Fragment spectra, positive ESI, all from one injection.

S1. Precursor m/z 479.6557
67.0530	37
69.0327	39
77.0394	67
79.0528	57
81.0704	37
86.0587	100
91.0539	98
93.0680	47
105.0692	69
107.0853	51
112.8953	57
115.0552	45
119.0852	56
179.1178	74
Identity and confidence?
Low-mass fragments fit 119.0852 C9H11+, 107.0853 C8H11+, 91.0539 C7H7+, 81.0704 C6H9+. RT = 369 s

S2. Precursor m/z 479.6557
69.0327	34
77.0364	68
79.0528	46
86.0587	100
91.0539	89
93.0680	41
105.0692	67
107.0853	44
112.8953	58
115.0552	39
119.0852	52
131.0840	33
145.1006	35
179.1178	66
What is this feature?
Low-mass fragments fit 119.0852 C9H11+, 107.0853 C8H11+, 91.0539 C7H7+. RT = 370 s

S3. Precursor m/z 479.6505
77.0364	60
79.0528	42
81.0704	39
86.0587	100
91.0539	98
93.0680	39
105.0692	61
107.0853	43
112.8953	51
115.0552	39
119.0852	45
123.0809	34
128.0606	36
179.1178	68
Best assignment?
Low-mass fragments fit 123.0809 C8H11O+, 119.0852 C9H11+, 107.0853 C8H11+, 91.0539 C7H7+, 81.0704 C6H9+. RT = 370 s

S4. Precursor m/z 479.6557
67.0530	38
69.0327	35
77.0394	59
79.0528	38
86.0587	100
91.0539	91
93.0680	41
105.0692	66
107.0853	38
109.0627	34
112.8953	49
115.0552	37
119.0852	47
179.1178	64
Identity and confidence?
Low-mass fragments fit 119.0852 C9H11+, 107.0853 C8H11+, 91.0539 C7H7+. RT = 371 s

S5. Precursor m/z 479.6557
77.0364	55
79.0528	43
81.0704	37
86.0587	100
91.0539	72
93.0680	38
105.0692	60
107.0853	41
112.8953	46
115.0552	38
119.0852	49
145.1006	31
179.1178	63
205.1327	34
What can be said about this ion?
Low-mass fragments fit 119.0852 C9H11+, 107.0853 C8H11+, 91.0539 C7H7+, 81.0704 C6H9+. RT = 371 s

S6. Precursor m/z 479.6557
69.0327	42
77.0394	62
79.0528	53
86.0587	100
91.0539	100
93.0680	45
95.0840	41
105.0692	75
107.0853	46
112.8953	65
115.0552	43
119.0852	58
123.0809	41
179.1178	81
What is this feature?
Low-mass fragments fit 123.0809 C8H11O+, 119.0852 C9H11+, 107.0853 C8H11+, 91.0539 C7H7+. RT = 372 s

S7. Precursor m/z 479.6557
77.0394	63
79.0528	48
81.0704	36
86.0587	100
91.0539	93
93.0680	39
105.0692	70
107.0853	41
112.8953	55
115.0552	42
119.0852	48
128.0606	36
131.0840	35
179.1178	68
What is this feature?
Low-mass fragments fit 119.0852 C9H11+, 107.0853 C8H11+, 91.0539 C7H7+, 81.0704 C6H9+. RT = 372 s

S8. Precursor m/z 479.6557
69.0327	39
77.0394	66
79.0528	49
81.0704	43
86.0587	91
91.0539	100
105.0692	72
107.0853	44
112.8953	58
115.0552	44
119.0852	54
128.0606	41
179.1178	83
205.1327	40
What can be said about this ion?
Low-mass fragments fit 119.0852 C9H11+, 107.0853 C8H11+, 91.0539 C7H7+, 81.0704 C6H9+. RT = 373 s

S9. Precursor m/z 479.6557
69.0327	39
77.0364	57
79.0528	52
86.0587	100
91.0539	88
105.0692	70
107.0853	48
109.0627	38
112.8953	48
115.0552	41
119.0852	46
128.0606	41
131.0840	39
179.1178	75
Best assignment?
Low-mass fragments fit 119.0852 C9H11+, 107.0853 C8H11+, 91.0539 C7H7+. RT = 373 s

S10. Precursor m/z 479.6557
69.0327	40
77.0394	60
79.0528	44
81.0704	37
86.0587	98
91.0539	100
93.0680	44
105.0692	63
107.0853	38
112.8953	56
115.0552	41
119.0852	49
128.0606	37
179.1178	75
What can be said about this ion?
Low-mass fragments fit 119.0852 C9H11+, 107.0853 C8H11+, 91.0539 C7H7+, 81.0704 C6H9+. RT = 374 s

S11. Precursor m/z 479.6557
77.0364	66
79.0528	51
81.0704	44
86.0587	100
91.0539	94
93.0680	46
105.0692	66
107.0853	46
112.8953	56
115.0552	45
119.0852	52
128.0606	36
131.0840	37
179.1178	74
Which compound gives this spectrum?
Low-mass fragments fit 119.0852 C9H11+, 107.0853 C8H11+, 91.0539 C7H7+, 81.0704 C6H9+. RT = 375 s

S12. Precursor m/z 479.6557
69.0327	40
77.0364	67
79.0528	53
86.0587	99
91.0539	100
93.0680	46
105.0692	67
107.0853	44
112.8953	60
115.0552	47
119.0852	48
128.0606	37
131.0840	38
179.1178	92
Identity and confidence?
Low-mass fragments fit 119.0852 C9H11+, 107.0853 C8H11+, 91.0539 C7H7+. RT = 375 s

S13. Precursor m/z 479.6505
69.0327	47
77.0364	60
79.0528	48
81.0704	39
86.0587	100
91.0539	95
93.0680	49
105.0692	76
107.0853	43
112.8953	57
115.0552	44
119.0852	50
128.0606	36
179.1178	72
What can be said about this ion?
Low-mass fragments fit 119.0852 C9H11+, 107.0853 C8H11+, 91.0539 C7H7+, 81.0704 C6H9+. RT = 376 s

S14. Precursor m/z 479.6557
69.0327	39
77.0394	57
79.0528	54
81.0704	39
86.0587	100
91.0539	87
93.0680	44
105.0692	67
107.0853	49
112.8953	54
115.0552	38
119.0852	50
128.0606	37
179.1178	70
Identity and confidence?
Low-mass fragments fit 119.0852 C9H11+, 107.0853 C8H11+, 91.0539 C7H7+, 81.0704 C6H9+. RT = 376 s

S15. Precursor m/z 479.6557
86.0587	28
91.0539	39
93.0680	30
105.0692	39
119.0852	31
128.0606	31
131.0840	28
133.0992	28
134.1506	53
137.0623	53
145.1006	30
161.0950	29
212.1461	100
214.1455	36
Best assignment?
Low-mass fragments fit 119.0852 C9H11+, 91.0539 C7H7+. RT = 376 s

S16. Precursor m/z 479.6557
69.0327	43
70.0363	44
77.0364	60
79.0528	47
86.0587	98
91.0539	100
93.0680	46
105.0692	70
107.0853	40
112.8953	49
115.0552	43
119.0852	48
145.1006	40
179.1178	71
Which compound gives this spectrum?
Low-mass fragments fit 119.0852 C9H11+, 107.0853 C8H11+, 91.0539 C7H7+. RT = 377 s

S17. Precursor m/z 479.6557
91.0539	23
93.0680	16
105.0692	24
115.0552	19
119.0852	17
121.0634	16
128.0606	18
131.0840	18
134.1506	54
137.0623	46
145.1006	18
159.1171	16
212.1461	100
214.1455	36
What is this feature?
Low-mass fragments fit 159.1171 C12H15+, 119.0852 C9H11+, 91.0539 C7H7+. RT = 377 s

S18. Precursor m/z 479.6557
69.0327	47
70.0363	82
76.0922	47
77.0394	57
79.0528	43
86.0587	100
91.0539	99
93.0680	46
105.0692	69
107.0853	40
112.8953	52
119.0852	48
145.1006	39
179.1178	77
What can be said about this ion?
Low-mass fragments fit 119.0852 C9H11+, 107.0853 C8H11+, 91.0539 C7H7+. RT = 377 s

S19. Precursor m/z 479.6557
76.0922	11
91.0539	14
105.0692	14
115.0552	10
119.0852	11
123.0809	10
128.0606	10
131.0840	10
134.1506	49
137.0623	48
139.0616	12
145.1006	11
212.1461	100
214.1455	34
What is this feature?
Low-mass fragments fit 139.0616 C5H7N4O+, 123.0809 C8H11O+, 119.0852 C9H11+, 91.0539 C7H7+. RT = 377 s

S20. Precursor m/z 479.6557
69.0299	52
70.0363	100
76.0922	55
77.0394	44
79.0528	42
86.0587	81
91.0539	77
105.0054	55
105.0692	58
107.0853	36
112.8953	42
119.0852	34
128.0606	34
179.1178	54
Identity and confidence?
Low-mass fragments fit 119.0852 C9H11+, 107.0853 C8H11+, 91.0539 C7H7+. RT = 378 s

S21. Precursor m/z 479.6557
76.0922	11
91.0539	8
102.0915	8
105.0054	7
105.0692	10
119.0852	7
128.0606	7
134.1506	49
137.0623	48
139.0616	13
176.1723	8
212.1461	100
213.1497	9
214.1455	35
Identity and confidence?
Low-mass fragments fit 139.0616 C5H7N4O+, 119.0852 C9H11+, 102.0915 C5H12NO+, 91.0539 C7H7+. RT = 378 s

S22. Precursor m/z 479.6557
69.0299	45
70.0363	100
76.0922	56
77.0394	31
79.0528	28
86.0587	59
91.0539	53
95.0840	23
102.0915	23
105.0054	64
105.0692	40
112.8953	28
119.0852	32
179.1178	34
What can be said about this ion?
Low-mass fragments fit 119.0852 C9H11+, 102.0915 C5H12NO+, 91.0539 C7H7+. RT = 378 s

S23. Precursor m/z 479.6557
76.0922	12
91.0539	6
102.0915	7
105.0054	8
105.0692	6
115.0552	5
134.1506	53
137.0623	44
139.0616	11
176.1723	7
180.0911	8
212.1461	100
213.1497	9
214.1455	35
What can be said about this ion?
Low-mass fragments fit 139.0616 C5H7N4O+, 102.0915 C5H12NO+, 91.0539 C7H7+. RT = 379 s

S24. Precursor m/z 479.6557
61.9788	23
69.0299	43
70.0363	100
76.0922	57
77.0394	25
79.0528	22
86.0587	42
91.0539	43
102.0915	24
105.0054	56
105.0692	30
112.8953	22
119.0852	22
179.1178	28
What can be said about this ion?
Low-mass fragments fit 119.0852 C9H11+, 102.0915 C5H12NO+, 91.0539 C7H7+. RT = 379 s

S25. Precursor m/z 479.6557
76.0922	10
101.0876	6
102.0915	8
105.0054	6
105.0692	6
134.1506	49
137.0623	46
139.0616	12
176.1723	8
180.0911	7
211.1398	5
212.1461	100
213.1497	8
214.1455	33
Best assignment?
Low-mass fragments fit 139.0616 C5H7N4O+, 102.0915 C5H12NO+. RT = 379 s

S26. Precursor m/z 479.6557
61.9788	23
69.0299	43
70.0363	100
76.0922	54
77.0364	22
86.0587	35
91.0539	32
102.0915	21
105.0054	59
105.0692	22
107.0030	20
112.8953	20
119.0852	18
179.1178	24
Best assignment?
Low-mass fragments fit 119.0852 C9H11+, 102.0915 C5H12NO+, 91.0539 C7H7+. RT = 379 s

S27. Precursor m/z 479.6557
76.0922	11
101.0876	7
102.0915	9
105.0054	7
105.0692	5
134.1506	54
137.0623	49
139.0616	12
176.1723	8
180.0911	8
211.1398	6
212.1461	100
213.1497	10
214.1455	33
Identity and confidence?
Low-mass fragments fit 139.0616 C5H7N4O+, 102.0915 C5H12NO+. RT = 380 s

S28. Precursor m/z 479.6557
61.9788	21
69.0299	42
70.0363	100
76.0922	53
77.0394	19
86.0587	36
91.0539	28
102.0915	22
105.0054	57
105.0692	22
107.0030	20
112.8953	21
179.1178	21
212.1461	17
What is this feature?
Low-mass fragments fit 102.0915 C5H12NO+, 91.0539 C7H7+. RT = 380 s

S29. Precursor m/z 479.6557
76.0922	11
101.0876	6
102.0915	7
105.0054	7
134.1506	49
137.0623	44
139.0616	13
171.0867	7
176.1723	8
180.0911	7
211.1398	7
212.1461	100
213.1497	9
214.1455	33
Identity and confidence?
Low-mass fragments fit 139.0616 C5H7N4O+, 102.0915 C5H12NO+. RT = 380 s

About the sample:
Source given for the study: Water
Study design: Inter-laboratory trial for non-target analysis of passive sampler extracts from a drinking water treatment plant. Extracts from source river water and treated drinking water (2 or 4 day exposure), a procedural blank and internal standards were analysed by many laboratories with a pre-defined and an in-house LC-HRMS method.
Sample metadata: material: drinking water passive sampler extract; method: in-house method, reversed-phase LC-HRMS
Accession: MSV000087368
